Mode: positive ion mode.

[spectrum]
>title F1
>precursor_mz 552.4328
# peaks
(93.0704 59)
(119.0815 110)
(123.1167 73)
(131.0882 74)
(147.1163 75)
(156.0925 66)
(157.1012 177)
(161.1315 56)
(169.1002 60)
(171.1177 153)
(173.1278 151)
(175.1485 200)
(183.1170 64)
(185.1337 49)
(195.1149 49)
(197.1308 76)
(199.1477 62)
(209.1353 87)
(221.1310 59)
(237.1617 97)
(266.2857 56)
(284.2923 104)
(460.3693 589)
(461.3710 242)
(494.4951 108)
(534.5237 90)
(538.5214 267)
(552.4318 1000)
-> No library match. No confident formula. By mass alone: 169.1002 C13H13+, 161.1315 C12H17+, 157.1012 C12H13+, 147.1163 C11H15+, 123.1167 C9H15+, 93.0704 C7H9+. Retention 589 s.

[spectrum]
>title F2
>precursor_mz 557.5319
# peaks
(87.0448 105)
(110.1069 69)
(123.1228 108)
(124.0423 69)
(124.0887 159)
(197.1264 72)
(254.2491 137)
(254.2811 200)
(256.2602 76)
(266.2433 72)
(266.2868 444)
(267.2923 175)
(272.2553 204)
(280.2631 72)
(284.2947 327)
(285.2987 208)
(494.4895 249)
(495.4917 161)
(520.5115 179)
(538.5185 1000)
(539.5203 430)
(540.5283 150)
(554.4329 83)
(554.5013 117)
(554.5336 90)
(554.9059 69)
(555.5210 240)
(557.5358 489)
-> Ion formula C34H70NO4+; adduct and structure open. What was isolated is the M+1 isotope of that ion. Retention 589 s.

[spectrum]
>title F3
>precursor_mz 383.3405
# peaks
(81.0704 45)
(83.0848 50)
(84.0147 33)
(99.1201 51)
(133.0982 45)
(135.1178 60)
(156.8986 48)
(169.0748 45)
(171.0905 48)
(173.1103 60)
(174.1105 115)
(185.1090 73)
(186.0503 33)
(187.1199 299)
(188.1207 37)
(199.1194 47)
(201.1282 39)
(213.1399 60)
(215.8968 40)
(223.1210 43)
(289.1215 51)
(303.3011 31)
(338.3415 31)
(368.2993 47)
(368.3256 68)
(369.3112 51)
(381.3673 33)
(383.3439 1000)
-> Best ion formula, uncertain: C26H43N2+. This scan alone may not settle the call. Retention 591 s.

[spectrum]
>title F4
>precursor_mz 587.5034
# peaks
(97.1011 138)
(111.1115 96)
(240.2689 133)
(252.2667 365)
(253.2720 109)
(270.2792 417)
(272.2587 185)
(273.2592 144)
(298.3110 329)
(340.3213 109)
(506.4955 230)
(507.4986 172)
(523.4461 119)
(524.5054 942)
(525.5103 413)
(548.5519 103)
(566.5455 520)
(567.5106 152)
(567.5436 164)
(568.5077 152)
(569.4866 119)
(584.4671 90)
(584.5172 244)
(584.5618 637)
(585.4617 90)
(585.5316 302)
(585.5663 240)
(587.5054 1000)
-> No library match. No confident formula. By mass alone: 97.1011 C7H13+. Retention 592 s.

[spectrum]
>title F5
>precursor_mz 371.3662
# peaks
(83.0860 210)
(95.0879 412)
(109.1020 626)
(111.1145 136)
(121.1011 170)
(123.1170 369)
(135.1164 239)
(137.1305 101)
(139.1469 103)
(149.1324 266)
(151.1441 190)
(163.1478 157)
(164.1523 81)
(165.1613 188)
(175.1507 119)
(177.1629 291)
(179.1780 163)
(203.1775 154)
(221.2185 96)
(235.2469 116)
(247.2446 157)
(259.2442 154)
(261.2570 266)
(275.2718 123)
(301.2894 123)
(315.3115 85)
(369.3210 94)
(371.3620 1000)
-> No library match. No confident formula. By mass alone: 163.1478 C12H19+, 149.1324 C11H17+, 139.1469 C10H19+, 135.1164 C10H15+, 123.1170 C9H15+, 121.1011 C9H13+, 109.1020 C8H13+, 83.0860 C6H11+. Retention 594 s.

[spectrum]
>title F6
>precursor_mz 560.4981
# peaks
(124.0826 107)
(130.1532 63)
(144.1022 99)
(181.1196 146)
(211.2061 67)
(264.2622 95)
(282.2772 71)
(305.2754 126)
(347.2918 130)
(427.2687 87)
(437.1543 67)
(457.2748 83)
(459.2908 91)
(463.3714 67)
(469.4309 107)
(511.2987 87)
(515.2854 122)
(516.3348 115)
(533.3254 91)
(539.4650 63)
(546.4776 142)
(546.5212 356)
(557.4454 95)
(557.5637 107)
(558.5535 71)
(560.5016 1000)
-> Best ion formula, uncertain: C34H67NNaO3+. Another ion of the same compound would help confirm this. Retention 595 s.

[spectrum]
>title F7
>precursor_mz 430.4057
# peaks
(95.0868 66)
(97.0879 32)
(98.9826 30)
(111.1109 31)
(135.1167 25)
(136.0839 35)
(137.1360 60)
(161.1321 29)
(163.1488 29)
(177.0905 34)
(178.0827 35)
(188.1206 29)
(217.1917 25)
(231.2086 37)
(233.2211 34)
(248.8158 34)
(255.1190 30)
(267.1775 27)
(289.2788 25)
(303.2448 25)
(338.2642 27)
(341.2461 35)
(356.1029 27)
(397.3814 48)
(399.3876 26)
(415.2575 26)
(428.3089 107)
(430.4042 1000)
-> Best ion formula, uncertain: C29H52NO+. This scan alone may not settle the call. Retention 597 s.

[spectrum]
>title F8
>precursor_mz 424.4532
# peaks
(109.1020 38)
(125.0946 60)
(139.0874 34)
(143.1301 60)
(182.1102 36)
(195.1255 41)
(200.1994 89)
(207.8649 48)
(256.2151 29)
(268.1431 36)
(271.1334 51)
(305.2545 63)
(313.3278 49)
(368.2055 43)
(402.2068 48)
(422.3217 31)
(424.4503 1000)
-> Best ion formula, uncertain: C28H58NO+. This scan alone may not settle the call. Retention 597 s.

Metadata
Organism: Homo sapiens
Mass spectrometer: maXis impact HD
Sample: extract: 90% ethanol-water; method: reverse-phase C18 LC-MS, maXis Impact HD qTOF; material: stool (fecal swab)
Dataset: American Gut Phase 1 - Metabolomics
Repository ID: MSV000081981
